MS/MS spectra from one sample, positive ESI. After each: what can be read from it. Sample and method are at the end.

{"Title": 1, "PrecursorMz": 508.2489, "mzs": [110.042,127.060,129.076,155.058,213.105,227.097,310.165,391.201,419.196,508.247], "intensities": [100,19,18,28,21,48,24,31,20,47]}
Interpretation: Unknown. RT = 2.3 min

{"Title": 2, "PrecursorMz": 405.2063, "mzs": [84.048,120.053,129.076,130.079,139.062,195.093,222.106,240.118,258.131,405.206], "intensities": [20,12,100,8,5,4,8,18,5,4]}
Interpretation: Likely magnesium adduct ion: MgC14H34N2O8Na+. RT = 2.3 min

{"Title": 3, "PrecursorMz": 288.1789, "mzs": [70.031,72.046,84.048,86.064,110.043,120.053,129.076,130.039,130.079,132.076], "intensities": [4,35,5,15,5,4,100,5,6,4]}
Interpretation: Likely magnesium adduct ion: MgC13H28O5+. RT = 2.3 min

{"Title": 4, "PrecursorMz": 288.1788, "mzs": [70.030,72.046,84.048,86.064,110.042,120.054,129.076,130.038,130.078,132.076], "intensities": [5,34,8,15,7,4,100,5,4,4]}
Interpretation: Likely magnesium adduct ion: MgC13H28O5+. RT = 2.4 min

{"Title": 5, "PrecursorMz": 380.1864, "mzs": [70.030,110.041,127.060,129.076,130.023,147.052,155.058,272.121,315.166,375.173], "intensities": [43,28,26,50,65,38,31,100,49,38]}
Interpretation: No annotation. RT = 2.4 min

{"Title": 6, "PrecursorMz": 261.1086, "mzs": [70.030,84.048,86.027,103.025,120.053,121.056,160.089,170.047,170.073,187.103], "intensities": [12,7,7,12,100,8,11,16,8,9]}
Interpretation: Tentative formulas, best first: C10H17N2O6+ 0.13. RT = 2.5 min

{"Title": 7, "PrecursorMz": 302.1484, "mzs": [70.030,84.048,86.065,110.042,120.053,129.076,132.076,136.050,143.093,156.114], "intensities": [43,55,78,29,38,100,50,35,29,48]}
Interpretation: Low-mass fragments fit 143.093 C5H11N4O+, 136.050 C6H6N3O+. RT = 2.5 min

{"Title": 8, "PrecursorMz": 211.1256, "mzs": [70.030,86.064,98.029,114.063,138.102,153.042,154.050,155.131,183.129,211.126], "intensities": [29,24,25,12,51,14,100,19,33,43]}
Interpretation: Unassigned. RT = 2.6 min

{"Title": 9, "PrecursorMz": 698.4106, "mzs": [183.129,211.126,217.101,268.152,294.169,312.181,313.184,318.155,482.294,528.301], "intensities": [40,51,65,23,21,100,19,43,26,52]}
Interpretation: Not annotated. RT = 2.6 min

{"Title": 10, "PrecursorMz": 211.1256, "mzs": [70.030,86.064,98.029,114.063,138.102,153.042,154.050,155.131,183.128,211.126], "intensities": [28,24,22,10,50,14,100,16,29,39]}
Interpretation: Not annotated. RT = 2.6 min

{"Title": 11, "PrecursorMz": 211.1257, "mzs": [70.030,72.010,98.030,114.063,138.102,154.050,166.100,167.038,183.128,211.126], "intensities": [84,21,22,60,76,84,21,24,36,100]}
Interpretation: Not annotated. RT = 2.7 min

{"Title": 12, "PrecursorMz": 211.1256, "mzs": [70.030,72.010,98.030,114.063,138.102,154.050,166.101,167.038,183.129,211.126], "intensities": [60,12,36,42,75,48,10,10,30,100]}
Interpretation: No annotation. RT = 2.7 min

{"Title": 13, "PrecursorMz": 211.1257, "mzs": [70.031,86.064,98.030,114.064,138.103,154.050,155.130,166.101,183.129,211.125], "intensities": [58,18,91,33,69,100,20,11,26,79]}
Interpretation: Unknown. RT = 3.9 min

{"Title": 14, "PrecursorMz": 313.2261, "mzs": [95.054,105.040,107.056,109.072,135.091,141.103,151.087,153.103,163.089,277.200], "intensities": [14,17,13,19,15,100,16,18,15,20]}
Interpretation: Low-mass fragments fit 151.087 C8H11N2O+, 141.103 C7H13N2O+. RT = 4.1 min

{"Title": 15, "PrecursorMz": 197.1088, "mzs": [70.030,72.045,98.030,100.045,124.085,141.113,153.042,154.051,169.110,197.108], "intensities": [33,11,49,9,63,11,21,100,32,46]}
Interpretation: Unassigned. RT = 4.1 min

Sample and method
Species: Staphylococcus sp.
MS platform: impact HD
Study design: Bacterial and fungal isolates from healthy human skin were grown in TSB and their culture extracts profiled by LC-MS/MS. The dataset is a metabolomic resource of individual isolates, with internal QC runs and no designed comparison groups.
Material: culture extract of skin isolate
Medium: TSB
Extract: SPE HLB, 100% MeOH elution
Setting: human skin isolate
Title: Human Skin Microbiome Isolates
Keywords: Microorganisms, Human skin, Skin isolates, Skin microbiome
